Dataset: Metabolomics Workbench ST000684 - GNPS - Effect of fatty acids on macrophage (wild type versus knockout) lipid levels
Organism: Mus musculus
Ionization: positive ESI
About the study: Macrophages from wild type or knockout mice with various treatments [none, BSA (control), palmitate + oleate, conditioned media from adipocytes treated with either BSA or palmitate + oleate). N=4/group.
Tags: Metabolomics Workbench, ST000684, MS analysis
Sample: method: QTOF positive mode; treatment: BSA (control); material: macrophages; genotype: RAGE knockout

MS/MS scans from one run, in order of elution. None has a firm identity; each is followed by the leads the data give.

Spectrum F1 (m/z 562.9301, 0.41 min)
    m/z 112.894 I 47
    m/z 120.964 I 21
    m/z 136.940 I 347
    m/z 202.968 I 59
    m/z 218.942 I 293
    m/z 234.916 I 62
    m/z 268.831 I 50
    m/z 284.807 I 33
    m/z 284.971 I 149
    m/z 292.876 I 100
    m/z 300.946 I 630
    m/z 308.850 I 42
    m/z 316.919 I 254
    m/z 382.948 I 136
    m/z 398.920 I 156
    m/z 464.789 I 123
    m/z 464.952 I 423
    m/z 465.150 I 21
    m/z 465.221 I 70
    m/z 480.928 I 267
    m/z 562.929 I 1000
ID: Reads as inorganic or metal-containing ion.

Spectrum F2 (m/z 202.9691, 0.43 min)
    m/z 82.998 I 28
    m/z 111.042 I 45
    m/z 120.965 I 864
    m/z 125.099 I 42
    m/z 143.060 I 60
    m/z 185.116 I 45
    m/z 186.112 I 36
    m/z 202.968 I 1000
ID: Probably not a sample metabolite as such: salt cluster ion, C4H6O4Na2K+.

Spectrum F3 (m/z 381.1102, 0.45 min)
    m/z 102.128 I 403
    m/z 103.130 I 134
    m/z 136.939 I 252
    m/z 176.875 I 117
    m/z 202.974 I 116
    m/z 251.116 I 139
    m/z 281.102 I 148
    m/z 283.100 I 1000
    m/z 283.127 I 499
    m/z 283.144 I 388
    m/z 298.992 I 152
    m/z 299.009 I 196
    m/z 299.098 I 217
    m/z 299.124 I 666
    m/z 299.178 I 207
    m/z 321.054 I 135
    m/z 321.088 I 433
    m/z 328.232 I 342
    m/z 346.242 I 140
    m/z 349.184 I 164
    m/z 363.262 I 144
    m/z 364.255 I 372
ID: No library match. No formula scored well. Mass differences fit C2H4O2 to 321.088. By mass alone: 102.128 C6H16N+.

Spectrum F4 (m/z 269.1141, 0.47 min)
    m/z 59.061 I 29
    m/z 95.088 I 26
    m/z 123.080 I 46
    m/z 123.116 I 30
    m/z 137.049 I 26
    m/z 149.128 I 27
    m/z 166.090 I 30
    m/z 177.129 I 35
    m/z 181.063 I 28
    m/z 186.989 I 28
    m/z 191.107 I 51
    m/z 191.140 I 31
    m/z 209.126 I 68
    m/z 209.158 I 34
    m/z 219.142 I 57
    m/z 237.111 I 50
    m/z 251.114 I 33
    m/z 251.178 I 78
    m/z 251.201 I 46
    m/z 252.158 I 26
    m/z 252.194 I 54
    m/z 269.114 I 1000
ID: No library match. No formula scored well. By mass alone: 123.116 C9H15+, 59.061 C2H7N2+.

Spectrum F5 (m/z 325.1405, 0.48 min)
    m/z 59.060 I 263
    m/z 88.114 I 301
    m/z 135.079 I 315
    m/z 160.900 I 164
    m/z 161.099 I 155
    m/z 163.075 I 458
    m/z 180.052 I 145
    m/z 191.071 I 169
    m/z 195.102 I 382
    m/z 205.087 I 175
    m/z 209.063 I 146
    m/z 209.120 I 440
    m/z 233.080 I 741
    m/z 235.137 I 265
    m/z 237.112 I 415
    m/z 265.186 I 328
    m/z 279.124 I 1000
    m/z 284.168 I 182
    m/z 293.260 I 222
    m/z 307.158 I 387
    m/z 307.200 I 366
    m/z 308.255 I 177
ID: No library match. No formula scored well. By mass alone: 59.060 C2H7N2+.

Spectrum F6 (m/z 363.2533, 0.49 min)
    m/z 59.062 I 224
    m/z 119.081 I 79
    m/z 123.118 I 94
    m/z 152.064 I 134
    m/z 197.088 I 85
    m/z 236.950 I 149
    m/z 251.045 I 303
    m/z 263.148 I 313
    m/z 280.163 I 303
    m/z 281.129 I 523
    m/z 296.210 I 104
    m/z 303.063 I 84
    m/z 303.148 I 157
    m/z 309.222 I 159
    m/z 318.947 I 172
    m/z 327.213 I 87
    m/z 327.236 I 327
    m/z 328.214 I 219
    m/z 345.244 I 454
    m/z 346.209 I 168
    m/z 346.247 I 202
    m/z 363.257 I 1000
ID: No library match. No formula scored well. Mass differences fit H2O + NH3 to 328.214.

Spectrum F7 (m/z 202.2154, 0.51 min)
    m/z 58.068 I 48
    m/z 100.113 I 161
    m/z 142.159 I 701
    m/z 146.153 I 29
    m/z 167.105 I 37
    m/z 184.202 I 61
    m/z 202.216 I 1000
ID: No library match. Ranked ion formulas (unconfirmed): C12H28NO+, score 0.33. By mass alone: 142.159 C9H20N+.

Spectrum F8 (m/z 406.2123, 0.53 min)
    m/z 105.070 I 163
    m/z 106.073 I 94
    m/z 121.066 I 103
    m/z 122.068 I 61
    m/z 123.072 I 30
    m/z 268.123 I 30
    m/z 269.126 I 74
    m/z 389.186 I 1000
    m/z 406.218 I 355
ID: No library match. No formula scored well. Mass differences fit NH3 to 389.186. By mass alone: 105.070 C8H9+.

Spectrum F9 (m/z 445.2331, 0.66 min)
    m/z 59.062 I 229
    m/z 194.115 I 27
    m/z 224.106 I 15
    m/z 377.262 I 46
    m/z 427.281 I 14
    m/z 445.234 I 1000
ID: Ion formula probably C20H39NaO7P+. The call may need more than this one scan.

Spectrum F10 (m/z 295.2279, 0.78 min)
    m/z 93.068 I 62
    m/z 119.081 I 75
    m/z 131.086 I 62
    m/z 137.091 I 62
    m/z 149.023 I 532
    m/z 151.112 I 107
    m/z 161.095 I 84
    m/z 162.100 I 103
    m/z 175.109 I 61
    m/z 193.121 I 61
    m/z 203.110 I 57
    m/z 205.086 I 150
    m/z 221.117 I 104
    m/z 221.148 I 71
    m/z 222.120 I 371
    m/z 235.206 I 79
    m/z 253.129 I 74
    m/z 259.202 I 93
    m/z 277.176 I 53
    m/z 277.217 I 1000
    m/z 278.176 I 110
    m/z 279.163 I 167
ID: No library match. No formula scored well. Mass differences fit H2O to 277.217. By mass alone: 151.112 C10H15O+.

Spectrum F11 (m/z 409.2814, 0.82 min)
    m/z 207.113 I 48 (C11H15N2O2+)
    m/z 224.139 I 39
    m/z 308.197 I 335 (C16H26N3O3+)
    m/z 374.244 I 286 (C21H32N3O3+)
    m/z 392.255 I 1000 (C21H34N3O4+)
    m/z 409.278 I 139 (C21H37N4O4+ precursor)
ID: Ion formula probably C21H37N4O4+.
Candidates for C21H33N3O4 [M+NH4]+, with the chance of each: CC(C)(C)C(=O)Nc1cc(NC(=O)C(C)(C)C)c(O)c(NC(=O)C(C)(C)C)c1 (in silico), p=17% | not listed, p=83%

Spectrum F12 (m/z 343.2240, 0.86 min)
    m/z 105.034 I 224
    m/z 163.074 I 1000 (C10H11O2+)
    m/z 302.142 I 112
    m/z 325.212 I 57 (C20H30NaO2+)
    m/z 343.224 I 464 (C20H32NaO3+ precursor)
ID: [M+Na]+ of C20H32O3, probably Grindelic acid, CC1=CCC2C(C)(C)CCCC2(C)C12CCC(C)(CC(=O)O)O2. A better scan would help confirm this.
Candidates for C20H32O3 [M+Na]+, with the chance of each: Grindelic acid, CC1=CCC2C(C)(C)CCCC2(C)C12CCC(C)(CC(=O)O)O2, p=78% | not listed, p=22%

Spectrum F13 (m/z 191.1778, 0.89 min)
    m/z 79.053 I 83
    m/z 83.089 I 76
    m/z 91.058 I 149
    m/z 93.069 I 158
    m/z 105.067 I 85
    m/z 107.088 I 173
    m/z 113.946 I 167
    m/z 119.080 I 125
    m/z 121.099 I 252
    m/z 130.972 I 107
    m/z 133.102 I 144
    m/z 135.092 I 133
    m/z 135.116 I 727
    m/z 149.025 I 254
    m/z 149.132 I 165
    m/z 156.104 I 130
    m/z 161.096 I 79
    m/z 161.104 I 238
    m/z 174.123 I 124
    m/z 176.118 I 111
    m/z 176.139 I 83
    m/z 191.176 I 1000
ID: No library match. No formula scored well. Mass differences fit C4H8 to 135.116. By mass alone: 149.132 C11H17+, 135.116 C10H15+, 93.069 C7H9+.

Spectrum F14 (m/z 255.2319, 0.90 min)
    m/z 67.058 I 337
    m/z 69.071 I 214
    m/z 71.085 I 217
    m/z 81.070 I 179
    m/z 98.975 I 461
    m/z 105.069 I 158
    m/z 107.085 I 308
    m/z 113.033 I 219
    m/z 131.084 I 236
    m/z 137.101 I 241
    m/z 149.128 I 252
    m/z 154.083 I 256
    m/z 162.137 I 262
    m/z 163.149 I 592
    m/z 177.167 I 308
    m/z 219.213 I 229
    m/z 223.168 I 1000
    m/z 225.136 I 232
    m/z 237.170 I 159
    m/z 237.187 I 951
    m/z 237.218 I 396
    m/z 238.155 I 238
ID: Ion formula C16H31O2+; adduct and structure open.

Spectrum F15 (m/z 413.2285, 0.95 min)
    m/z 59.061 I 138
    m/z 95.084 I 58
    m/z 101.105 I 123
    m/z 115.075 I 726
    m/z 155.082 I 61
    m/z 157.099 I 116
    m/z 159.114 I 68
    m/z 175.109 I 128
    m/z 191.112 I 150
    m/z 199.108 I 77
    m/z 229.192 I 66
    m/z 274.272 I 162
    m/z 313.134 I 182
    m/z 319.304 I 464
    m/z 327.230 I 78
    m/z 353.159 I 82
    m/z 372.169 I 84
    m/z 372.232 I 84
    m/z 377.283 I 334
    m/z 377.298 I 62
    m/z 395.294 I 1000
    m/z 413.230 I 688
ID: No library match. No formula scored well. By mass alone: 115.075 C6H11O2+, 59.061 C2H7N2+.

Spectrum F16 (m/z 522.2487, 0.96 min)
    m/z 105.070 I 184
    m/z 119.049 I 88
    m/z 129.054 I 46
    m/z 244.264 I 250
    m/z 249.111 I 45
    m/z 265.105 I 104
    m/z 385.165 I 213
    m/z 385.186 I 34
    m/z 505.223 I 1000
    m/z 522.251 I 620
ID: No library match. Ranked ion formulas (unconfirmed): C30H36NO7+, score 0.64. Assuming C30H36NO7+: peaks explained: 505.223 C30H33O7+, 385.165 C22H25O6+, 265.105 C14H17O5+, 249.111 C14H17O4+, 129.054 C6H9O3+, 119.049 C8H7O+, 105.070 C8H9+.

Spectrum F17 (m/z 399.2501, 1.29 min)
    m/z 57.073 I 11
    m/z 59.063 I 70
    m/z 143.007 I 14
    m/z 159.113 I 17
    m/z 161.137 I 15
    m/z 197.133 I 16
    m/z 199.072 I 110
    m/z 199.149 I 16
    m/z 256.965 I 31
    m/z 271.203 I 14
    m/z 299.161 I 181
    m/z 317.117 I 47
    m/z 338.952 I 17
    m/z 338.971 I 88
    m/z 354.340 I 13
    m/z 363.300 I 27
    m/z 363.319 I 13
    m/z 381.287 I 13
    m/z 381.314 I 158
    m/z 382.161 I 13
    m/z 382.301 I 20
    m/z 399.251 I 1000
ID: [M+H]+ of C18H39O7P, probably Tri(butoxyethyl)phosphate, CCCCOCCOP(=O)(OCCOCCCC)OCCOCCCC.

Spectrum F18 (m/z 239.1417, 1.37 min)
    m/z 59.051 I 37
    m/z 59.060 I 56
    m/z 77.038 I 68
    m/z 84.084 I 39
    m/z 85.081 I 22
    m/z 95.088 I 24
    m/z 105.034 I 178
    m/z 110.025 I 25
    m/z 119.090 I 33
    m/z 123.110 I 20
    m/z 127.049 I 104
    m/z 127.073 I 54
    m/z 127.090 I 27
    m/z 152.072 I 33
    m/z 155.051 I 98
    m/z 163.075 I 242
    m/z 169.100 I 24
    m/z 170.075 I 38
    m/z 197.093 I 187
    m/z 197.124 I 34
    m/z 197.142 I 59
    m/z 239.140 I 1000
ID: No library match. No formula scored well. Mass differences fit C3H6 to 197.093. By mass alone: 169.100 C13H13+, 77.038 C6H5+, 59.060 C2H7N2+.

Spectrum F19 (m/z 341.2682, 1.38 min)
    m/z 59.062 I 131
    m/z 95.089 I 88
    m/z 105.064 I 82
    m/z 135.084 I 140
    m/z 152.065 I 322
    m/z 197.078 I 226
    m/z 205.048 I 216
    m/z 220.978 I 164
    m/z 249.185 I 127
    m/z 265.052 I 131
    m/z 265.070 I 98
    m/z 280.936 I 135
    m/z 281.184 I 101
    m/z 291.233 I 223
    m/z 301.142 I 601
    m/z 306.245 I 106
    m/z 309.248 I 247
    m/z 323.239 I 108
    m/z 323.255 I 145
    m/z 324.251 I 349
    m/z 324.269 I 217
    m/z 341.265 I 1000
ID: Ion formula probably C20H37O4+. The call may need more than this one scan.

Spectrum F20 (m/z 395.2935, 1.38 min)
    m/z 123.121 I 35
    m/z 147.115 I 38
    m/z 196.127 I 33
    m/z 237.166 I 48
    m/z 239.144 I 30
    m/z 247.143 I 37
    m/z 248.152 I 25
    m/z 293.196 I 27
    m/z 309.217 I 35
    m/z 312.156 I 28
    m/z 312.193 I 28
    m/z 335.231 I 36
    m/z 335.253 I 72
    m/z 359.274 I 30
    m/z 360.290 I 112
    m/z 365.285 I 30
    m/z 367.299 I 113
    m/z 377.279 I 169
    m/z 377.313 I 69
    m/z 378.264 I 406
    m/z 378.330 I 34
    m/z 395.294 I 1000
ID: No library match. No formula scored well. Mass differences fit NH3 to 378.264.

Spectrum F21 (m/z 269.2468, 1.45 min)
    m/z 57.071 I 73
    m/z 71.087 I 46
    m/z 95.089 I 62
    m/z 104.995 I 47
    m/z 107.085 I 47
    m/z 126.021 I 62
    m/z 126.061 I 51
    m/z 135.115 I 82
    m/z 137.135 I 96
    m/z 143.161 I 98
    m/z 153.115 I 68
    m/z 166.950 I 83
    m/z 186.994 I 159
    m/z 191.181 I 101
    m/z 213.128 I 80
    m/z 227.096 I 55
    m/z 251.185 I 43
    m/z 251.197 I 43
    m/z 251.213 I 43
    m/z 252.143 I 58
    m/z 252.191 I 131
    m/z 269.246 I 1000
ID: Ion formula probably C17H33O2+. A better scan would help confirm this.

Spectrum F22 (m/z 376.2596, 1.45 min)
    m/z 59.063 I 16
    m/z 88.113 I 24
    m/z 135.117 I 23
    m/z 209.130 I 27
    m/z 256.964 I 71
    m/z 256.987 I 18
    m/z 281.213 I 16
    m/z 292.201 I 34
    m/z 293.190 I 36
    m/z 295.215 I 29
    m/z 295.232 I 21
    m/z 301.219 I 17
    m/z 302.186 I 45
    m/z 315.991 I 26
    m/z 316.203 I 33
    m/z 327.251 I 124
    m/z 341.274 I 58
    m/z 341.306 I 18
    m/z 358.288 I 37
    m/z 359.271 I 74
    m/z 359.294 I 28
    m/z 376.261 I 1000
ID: Ion formula probably C21H34N3O3+. The call may need more than this one scan.
